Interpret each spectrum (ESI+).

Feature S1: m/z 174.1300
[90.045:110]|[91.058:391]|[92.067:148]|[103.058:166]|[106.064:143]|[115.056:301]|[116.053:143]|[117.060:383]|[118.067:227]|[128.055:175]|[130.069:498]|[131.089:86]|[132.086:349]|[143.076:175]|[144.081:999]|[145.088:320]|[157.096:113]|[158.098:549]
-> Precursor loses C4H8 to 118.067, C3H9N to 115.056. Fragments with one fitting formula: 158.098 C11H12N+, 144.081 C10H10N+, 118.067 C8H8N+, 115.056 C9H7+. RT 7.2 min.

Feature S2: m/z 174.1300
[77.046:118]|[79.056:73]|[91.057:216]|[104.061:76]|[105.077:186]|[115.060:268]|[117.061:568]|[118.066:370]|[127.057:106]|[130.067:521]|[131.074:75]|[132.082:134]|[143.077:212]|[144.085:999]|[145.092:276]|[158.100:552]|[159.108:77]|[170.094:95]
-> Precursor loses C3H6 to 132.082, C4H8 to 118.066. Fragments with one fitting formula: 132.082 C9H10N+, 118.066 C8H8N+. RT 7.2 min.

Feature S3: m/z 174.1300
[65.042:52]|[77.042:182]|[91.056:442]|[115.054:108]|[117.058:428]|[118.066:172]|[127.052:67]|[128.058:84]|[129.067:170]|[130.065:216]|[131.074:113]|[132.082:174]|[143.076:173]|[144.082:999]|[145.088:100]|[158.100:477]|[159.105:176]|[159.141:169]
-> Precursor loses C3H6 to 132.082, C4H8 to 118.066. Fragments with one fitting formula: 144.082 C10H10N+, 132.082 C9H10N+, 118.066 C8H8N+. RT 7.3 min.

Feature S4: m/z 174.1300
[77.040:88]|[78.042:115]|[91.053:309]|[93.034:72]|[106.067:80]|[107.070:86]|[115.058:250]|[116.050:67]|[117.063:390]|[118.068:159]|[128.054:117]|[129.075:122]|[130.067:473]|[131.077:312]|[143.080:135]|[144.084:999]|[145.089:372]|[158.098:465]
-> Fragments with one fitting formula: 158.098 C11H12N+, 116.050 C8H6N+, 77.040 C6H5+. RT 7.3 min.

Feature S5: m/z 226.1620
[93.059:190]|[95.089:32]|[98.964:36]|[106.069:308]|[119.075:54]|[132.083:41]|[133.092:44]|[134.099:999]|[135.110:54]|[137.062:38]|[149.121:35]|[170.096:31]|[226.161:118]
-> Ion formula probably C16H20N+. This spectrum alone may not be enough to confirm it. Some main peaks are unassigned, so the spectrum may be mixed. RT 7.4 min.

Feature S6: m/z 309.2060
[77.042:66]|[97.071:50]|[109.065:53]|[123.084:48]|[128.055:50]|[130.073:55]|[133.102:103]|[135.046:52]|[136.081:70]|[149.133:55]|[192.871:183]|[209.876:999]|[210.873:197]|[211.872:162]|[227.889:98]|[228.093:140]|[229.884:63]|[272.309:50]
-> Fragments with one fitting formula: 149.133 C11H17+, 133.102 C10H13+. RT 7.9 min.

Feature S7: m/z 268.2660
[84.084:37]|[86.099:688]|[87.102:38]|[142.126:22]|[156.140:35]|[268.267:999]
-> Composition C17H34NO+; not identified further. RT 9.2 min.

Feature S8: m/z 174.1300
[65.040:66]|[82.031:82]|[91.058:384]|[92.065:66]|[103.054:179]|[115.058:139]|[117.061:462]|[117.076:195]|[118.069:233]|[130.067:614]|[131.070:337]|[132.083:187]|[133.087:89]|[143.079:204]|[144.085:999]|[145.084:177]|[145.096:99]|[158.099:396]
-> Precursor loses C3H6 to 132.083. Fragments with one fitting formula: 130.067 C9H8N+. RT 9.2 min.

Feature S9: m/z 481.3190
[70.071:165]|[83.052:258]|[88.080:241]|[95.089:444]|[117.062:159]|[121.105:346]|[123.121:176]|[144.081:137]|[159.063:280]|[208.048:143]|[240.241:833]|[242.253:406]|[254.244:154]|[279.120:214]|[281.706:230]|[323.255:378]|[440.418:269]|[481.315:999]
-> Fragments with one fitting formula: 144.081 C10H10N+. RT 9.3 min.

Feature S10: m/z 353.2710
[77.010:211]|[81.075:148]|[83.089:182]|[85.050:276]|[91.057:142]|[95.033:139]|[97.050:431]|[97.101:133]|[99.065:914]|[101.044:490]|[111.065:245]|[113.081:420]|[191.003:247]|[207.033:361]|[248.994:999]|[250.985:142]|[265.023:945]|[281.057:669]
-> Ion formula probably C21H37O4+. This scan alone may not settle the call. Some main peaks are unassigned, so the spectrum may be mixed. RT 9.3 min.

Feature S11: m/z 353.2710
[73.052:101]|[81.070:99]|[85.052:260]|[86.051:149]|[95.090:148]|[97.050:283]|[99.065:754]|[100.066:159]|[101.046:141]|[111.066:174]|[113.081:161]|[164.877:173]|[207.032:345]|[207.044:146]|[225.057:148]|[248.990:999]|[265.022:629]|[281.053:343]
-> Ion formula probably C21H37O4+. This scan alone may not settle the call. Some main peaks are unassigned, so the spectrum may be mixed. RT 9.3 min.

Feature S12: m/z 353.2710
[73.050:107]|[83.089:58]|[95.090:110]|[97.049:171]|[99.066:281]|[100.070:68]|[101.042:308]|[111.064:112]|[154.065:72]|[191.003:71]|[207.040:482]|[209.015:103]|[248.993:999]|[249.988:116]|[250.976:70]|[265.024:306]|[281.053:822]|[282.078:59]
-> Ion formula probably C21H37O4+. This scan alone may not settle the call. Some main peaks are unassigned, so the spectrum may be mixed. RT 9.4 min.

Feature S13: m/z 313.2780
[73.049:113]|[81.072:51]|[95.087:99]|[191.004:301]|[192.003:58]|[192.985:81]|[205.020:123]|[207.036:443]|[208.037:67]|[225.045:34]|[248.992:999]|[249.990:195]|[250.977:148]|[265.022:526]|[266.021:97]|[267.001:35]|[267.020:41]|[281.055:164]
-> Ion formula probably C19H37O3+. This spectrum alone may not be enough to confirm it. Some main peaks are unassigned, so the spectrum may be mixed. RT 9.4 min.

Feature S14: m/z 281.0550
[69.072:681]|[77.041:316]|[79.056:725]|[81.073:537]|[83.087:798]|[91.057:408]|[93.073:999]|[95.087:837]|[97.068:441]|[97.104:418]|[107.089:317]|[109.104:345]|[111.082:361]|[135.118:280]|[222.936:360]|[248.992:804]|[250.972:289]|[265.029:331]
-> Not annotated. RT 9.4 min.

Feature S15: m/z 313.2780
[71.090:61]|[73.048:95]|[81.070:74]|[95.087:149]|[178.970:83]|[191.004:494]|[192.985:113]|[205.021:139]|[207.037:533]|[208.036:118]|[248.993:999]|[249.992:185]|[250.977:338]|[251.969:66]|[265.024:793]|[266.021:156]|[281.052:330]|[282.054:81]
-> Ion formula probably C19H37O3+. This spectrum alone may not be enough to confirm it. Some main peaks are unassigned, so the spectrum may be mixed. RT 9.4 min.

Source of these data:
Instrument: Xevo G2 Q-Tof
Preparation in this study: Extracts from agar cultures analysed by LC-MS on a Xevo G2 Q-Tof, centroid data; three injections per sample.
Medium: LB
Run type: medium control
Dataset: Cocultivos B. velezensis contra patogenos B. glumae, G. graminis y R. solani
